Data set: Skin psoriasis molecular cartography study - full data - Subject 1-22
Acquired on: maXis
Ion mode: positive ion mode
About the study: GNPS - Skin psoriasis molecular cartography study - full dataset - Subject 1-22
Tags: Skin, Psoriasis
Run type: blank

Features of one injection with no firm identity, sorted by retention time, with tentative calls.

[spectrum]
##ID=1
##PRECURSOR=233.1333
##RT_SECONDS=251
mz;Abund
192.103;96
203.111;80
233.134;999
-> Ion formula probably C18H17+. This scan alone may not settle the call.

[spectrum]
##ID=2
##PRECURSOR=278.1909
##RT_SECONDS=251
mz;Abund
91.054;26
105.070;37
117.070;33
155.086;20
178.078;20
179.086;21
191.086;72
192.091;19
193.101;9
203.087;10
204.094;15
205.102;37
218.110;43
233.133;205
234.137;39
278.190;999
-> The ion is C20H24N+. This scan alone may not settle the call. (p = 0.92).
Assigned peaks: 91.054: C7H7+ (loss of C13H17N); 105.070: C8H9+ (loss of C12H15N); 117.070: C9H9+ (loss of C11H15N); 155.086: C12H11+ (loss of C8H13N); 179.086: C14H11+ (loss of C6H13N); 191.086: C15H11+ (loss of C5H13N); 193.101: C15H13+ (loss of C5H11N); 205.102: C16H13+ (loss of C4H11N); 218.110: C17H14+•; 233.133: C18H17+ (loss of C2H7N); 278.190: C20H24N+ (precursor)

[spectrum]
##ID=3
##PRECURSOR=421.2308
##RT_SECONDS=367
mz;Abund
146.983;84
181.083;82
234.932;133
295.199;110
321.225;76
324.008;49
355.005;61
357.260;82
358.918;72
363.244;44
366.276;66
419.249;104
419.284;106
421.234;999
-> The ion is C18H39NaO7P+. This scan alone may not settle the call.

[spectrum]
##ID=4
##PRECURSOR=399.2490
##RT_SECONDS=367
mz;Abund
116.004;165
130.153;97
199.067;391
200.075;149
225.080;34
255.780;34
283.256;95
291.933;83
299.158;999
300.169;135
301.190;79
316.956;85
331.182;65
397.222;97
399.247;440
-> The ion is C18H40O7P+. Some main peaks are unassigned, so the spectrum may be mixed.

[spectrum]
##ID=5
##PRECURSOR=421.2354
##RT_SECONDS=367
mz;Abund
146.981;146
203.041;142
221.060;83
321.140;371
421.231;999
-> The ion is C18H39NaO7P+. This scan alone may not settle the call.

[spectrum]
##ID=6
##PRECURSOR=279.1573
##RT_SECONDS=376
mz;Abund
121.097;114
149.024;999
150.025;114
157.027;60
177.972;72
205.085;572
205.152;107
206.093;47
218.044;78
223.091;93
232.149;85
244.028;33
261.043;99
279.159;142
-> Likely formula C16H22O4 ([M+H]+, ion C16H23O4+). This scan alone may not settle the call. (p = 0.81).
Possible structures for C16H22O4 [M+H]+ (probability): Dibutyl phthalate, CCCCOC(=O)c1ccccc1C(=O)OCCCC 0.30; Diisobutyl phthalate, CC(C)COC(=O)c1ccccc1C(=O)OCC(C)C 0.03; none of these 0.67
Assigned peaks: 149.024: C8H5O3+ (loss of C8H18O); 205.085: C12H13O3+ (loss of C4H10O); 279.159: C16H23O4+ (precursor)

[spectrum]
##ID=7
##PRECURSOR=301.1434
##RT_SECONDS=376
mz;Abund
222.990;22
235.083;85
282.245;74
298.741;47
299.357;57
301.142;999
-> Ion formula probably C16H22NaO4+. This scan alone may not settle the call.

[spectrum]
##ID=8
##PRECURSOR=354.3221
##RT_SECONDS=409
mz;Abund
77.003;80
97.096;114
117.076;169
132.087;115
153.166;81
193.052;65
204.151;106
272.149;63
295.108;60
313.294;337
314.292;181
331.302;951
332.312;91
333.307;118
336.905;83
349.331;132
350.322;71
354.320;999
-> Ion formula probably C18H44NO5+. This ion alone may not settle the call.

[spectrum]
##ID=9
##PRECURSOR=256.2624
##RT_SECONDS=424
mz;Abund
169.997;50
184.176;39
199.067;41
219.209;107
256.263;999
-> Ion formula probably C16H34NO+.

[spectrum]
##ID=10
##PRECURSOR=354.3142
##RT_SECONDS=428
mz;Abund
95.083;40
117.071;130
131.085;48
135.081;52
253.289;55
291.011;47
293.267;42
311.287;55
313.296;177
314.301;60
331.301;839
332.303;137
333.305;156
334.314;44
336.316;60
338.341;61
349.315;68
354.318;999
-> Low-mass fragments fit 135.081 C9H11O+, 131.085 C10H11+. Formula: undetermined. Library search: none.

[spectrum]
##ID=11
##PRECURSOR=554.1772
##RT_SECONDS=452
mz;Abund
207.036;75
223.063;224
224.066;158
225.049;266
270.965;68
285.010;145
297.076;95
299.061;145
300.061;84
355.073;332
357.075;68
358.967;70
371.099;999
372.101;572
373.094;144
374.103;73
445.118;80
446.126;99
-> Reads as siloxane background ion. This scan alone may not settle the call. (p = 0.93)

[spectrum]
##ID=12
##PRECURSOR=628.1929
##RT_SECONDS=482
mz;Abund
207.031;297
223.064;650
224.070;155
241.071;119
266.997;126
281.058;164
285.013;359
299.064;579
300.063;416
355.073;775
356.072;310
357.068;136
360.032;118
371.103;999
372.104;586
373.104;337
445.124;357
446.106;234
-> Reads as siloxane background ion. This scan alone may not settle the call. (p = 0.93)

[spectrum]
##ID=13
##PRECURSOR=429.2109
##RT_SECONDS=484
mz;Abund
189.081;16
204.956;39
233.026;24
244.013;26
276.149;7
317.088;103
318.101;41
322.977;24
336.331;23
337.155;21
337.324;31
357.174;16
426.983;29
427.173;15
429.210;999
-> Ion formula probably C20H38NaO4S2+. This ion alone may not settle the call.

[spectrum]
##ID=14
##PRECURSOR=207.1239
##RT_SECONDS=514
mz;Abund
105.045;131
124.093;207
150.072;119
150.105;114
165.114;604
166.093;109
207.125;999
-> Likely formula C10H14N4O ([M+H]+, ion C10H15N4O+). (p = 0.82).
Assigned peaks: 105.045: C6H5N2+ (loss of C4H10N2O); 165.114: C8H13N4+ (loss of C2H2O); 207.125: C10H15N4O+ (precursor)

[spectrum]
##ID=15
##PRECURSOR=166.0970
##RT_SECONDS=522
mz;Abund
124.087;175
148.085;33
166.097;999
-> Likely formula C8H11N3O ([M+H]+, ion C8H12N3O+). This scan alone may not settle the call. (p = 0.80).
Assigned peaks: 124.087: C6H10N3+ (loss of C2H2O); 166.097: C8H12N3O+ (precursor)

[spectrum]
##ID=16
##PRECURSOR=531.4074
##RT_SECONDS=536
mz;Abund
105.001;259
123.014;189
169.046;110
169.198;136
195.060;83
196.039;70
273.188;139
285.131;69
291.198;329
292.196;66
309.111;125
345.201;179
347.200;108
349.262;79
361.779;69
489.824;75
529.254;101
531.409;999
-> Likely CCCCCCCCCCCCOC(=O)CCSCCC(=O)OCCCCCCC(O)CCCCC or a close isomer (C30H58O5S, [M+H]+).

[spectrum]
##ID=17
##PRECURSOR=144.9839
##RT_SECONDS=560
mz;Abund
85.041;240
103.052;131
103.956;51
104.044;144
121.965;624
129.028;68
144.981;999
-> Reads as inorganic or metal-containing ion. (p = 0.80)

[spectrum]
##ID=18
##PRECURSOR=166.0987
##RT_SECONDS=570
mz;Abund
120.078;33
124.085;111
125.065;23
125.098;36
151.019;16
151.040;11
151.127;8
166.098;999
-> Ion formula probably C8H12N3O+. This scan alone may not settle the call.

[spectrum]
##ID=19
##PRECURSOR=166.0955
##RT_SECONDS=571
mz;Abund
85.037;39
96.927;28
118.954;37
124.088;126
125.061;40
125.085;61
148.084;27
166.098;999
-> Mass differences fit H2O to 148.084. Formula: undetermined. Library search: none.

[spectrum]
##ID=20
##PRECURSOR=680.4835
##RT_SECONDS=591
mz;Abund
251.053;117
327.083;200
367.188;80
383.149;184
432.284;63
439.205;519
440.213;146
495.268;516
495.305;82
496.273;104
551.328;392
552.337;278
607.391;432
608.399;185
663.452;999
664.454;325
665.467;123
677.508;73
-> [M+NH4]+ of C42H63O4P, probably Tris(2,4-di-tert-butylphenyl)phosphate, CC(C)(C)c1ccc(OP(=O)(Oc2ccc(C(C)(C)C)cc2C(C)(C)C)Oc2ccc(C(C)(C)C)cc2C(C)(C)C)c(C(C)(C)C)c1. Class: Organic phosphoric acids and derivatives. (p = 0.76).
Possible structures for C42H63O4P [M+NH4]+ (probability): Tris(2,4-di-tert-butylphenyl)phosphate, CC(C)(C)c1ccc(OP(=O)(Oc2ccc(C(C)(C)C)cc2C(C)(C)C)Oc2ccc(C(C)(C)C)cc2C(C)(C)C)c(C(C)(C)C)c1 0.76; none of these 0.24
Assigned peaks: 439.205: C26H32O4P+; 440.213: C26H33O4P+•; 495.268: C30H40O4P+ (loss of C12H27N); 495.305: C31H44O3P+ (loss of C11H23NO); 551.328: C34H48O4P+ (loss of C8H19N); 552.337: C34H49O4P+•; 607.391: C38H56O4P+ (loss of C4H11N); 608.399: C38H57O4P+•; 663.452: C42H64O4P+ (loss of NH3)

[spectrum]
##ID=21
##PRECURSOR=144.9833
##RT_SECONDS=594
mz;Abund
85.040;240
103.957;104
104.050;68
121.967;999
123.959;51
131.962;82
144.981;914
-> Formula: undetermined. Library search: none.
